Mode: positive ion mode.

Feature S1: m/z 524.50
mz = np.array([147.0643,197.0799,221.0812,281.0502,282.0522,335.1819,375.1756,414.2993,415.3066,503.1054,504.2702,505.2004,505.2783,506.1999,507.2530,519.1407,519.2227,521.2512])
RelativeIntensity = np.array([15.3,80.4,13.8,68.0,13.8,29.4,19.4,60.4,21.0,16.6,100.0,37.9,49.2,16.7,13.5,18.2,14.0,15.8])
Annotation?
Reads as siloxane background ion. This scan alone may not settle the call. Retention 663 s.

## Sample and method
Species: Homo sapiens
Mass spectrometer: TripleTOF 5600+
Sample: material: serum; method: SWATH positive mode; clinical group: NASH with hepatocellular carcinoma
Data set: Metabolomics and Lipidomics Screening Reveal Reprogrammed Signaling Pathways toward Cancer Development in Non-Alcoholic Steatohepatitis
Keywords: NASH, HCC, Cancer, Metabolomics
